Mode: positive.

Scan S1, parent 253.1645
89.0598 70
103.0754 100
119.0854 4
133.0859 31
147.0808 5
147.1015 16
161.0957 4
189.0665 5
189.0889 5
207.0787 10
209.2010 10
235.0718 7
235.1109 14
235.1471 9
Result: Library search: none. Tentative formulas, best first: C11H25O6+ (49% of fragment height). Top candidate: [M+H]+ of C11H24O6. If C11H25O6+: fragment formulas: 147.1015 C7H15O3+, 133.0859 C6H13O3+, 119.0854 C9H11+, 103.0754 C5H11O2+, 89.0598 C4H9O2+. Observed at 3.3 min.

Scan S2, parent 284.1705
89.0597 17 C4H9O2+
117.0546 100 C5H9O3+
133.0858 16 C6H13O3+
161.0809 5
267.1438 21 C11H23O7+ (NH3 lost)
Result: Tentatively COC(=O)COCCOCCOCCOCCO (C11H22O7, [M+NH4]+). Class: Carboxylic acids and derivatives. Observed at 3.3 min.
Possible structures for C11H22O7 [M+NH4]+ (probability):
0.69 COC(=O)COCCOCCOCCOCCO
0.31 not listed

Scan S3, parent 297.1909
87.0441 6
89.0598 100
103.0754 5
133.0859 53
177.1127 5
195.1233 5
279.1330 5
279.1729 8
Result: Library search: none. Tentative formulas, best first: C13H29O7+ (53% of fragment height). Top candidate: [M+H]+ of C13H28O7. If C13H29O7+: main product ions: 195.1233 C8H19O5+, 177.1127 C8H17O4+, 133.0859 C6H13O3+, 103.0754 C5H11O2+, 89.0598 C4H9O2+, 87.0441 C4H7O2+. Observed at 3.4 min.

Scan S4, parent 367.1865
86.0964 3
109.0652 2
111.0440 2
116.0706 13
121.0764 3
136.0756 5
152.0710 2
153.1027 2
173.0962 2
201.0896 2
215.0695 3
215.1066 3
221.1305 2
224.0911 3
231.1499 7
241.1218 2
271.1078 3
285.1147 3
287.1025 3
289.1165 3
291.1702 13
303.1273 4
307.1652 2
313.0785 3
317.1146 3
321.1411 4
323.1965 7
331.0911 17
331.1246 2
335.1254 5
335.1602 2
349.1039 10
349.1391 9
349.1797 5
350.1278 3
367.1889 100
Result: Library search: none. Formula: undetermined. Neutral losses: CH4O to 335.1602, CO2 to 323.1965, C2H4O2 to 307.1652. Low-mass fragments fit 153.1027 C8H13N2O+, 152.0710 C8H10NO2+, 136.0756 C8H10NO+, 121.0764 C7H9N2+, 116.0706 C5H10NO2+, 111.0440 C6H7O2+, 109.0652 C7H9O+, 86.0964 C5H12N+. Observed at 3.5 min.

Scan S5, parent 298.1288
85.0285 10 C4H5O2+
103.0389 7 C4H7O3+
103.0753 7 C5H11O2+
113.0596 4 C6H9O2+
117.0546 41 C5H9O3+
151.0754 100 C9H11O2+
168.1019 17 C9H14NO2+
234.1124 9 C13H16NO3+ (CH2O2 + H2O lost)
252.1230 24 C13H18NO4+ (CH2O2 lost)
Result: Tentatively COc1cc(CCNC(CCC(=O)O)C(=O)O)ccc1O or a related isomer (C14H19NO6, [M+H]+). Observed at 3.5 min.

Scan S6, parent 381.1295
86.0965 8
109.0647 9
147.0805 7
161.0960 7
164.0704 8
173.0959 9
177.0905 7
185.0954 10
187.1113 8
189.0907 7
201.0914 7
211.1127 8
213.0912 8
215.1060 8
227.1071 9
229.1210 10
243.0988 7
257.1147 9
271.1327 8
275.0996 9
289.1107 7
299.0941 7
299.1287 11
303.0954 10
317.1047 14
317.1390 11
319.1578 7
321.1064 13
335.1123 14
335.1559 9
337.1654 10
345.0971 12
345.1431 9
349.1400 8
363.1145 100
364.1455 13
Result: Composition C17H21N2O8+; not identified further. A better scan would help confirm this. Observed at 3.5 min.

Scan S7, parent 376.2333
95.0855 8 C7H11+
144.1018 11 C7H14NO2+
236.1493 100 C10H22NO5+
317.1131 5
340.2119 18 C18H30NO5+ (2 H2O lost)
358.2224 55 C18H32NO6+ (H2O lost)
376.2328 76 C18H34NO7+ (precursor)
Result: Tentatively the lipid LDGTS 8:1;O (C18H33NO7, [M+H]+). Observed at 3.6 min.

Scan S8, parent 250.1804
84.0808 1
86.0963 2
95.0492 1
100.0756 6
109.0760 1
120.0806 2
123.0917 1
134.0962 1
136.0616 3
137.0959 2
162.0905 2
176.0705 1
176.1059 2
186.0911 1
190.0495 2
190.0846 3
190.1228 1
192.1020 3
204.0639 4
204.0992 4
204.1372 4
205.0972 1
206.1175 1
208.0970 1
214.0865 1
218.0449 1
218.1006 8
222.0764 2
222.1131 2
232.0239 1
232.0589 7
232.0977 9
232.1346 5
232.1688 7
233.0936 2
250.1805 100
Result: Ion formula probably C15H24NO2+. Observed at 3.6 min.

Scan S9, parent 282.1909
89.0597 100 C4H9O2+
121.0508 19
133.0858 42 C6H13O3+
152.0567 5
177.1121 32 C8H17O4+
180.0337 15
198.0442 11
218.1033 16
232.0647 8
234.0806 5
246.0804 9
249.0678 8
264.0912 39
282.1887 46 C12H28NO6+ (precursor)
Result: Ion C12H28NO6+, likely [M+NH4]+ of C12H24O6; structure open. Observed at 3.6 min.
Possible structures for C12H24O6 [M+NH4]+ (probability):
0.49 18-Crown-6, C1COCCOCCOCCOCCOCCO1
0.51 not listed

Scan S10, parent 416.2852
89.0597 100 C4H9O2+
133.0858 93 C6H13O3+
177.1120 36 C8H17O4+
221.1383 6 C10H21O5+
283.1750 7 C12H27O7+
327.2014 6 C14H31O8+ (C4H11NO lost)
371.2274 64 C16H35O9+ (C2H7N lost)
416.2827 12 C18H42NO9+ (precursor)
Result: Ion C18H42NO9+, likely [M+NH4]+ of C18H38O9; structure open. Class: Organooxygen compounds. Observed at 3.6 min.
Possible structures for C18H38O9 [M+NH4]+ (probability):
0.41 3,6,9,12,15,18,21,24-octaoxahexacosan-1-ol, CCOCCOCCOCCOCCOCCOCCOCCOCCO
0.59 not listed

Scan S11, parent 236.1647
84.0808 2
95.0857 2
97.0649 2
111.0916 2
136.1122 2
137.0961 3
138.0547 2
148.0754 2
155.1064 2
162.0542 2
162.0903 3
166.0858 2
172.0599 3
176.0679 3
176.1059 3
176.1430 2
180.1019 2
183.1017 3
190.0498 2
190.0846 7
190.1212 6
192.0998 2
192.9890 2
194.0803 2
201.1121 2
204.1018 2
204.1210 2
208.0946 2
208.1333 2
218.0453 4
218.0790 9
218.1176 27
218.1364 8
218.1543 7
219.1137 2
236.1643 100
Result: Ion formula probably C14H22NO2+. Observed at 3.7 min.

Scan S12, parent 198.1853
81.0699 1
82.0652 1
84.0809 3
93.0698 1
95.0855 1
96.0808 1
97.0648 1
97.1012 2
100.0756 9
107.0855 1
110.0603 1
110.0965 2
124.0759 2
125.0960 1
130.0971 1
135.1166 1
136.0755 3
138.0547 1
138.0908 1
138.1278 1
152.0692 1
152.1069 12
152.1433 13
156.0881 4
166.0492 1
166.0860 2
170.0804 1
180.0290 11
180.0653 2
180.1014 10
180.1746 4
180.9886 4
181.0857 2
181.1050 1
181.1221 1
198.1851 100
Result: Ion formula probably C12H24NO+. This spectrum alone may not be enough to confirm it. Observed at 3.7 min.

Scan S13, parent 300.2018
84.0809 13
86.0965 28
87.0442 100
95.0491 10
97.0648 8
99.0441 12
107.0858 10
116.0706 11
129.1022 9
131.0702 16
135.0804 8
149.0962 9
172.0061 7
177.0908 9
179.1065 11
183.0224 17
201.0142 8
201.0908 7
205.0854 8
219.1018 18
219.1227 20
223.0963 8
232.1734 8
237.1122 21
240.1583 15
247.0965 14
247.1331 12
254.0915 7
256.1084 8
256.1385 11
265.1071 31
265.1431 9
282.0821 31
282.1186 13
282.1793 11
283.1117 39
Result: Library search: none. Formula: undetermined. Low-mass fragments fit 129.1022 C6H13N2O+, 99.0441 C5H7O2+, 97.0648 C6H9O+, 95.0491 C6H7O+, 87.0442 C4H7O2+, 86.0965 C5H12N+, 84.0809 C5H10N+. Observed at 3.7 min.

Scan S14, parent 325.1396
81.0337 8 C5H5O+
99.0440 5 C5H7O2+
191.0815 100 C10H11N2O2+ from *n1c(=O)c(=O)[nH]c2cc(C)c(C)cc21
307.1295 23 C15H19N2O5+ (H2O lost)
325.1396 23 C15H21N2O6+ (precursor)
Result: [M+H]+ of C15H20N2O6, probably Quinoxalinedione + 2Methyl +, Cc1cc2[nH]c(=O)c(=O)n(CC(O)C(O)C(O)CO)c2cc1C. Class: Diazanaphthalenes. Observed at 3.8 min.
Possible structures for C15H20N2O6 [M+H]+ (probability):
0.82 Quinoxalinedione + 2Methyl +, Cc1cc2[nH]c(=O)c(=O)n(CC(O)C(O)C(O)CO)c2cc1C
0.18 not listed

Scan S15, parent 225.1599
98.0600 15 C5H8NO+
140.1069 38 C8H14NO+ (C4H7NO lost)
225.1598 100 C12H21N2O2+ (precursor)
Result: Ion C12H21N2O2+, likely [M+H]+ of C12H20N2O2; structure open. Observed at 3.8 min.
Possible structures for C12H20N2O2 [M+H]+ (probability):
0.11 1-[4-(2-oxopyrrolidin-1-yl)butyl]pyrrolidin-2-one, O=C1CCCN1CCCCN1CCCC1=O
0.06 N-[4-[[(E)-but-2-enoyl]amino]butyl]but-2-enamide, CC=CC(=O)NCCCCNC(=O)C=CC
0.83 not listed

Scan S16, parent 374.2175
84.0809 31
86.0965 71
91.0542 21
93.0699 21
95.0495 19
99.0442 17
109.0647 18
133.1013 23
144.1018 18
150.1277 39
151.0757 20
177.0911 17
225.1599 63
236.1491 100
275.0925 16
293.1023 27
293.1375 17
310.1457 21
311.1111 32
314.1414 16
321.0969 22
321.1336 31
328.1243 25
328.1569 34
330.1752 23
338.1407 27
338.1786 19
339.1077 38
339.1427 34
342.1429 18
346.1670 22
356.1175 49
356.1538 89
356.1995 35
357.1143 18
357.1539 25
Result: Ion formula probably C18H32NO7+. A better scan would help confirm this. Observed at 3.8 min.

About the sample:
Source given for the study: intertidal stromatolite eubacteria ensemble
MS platform: Q Exactive
This injection: setting: stromatolite barrage pool; method: C18 reverse phase, positive ESI, Q Exactive; site: S10; material: pool water (dissolved organic matter)
Data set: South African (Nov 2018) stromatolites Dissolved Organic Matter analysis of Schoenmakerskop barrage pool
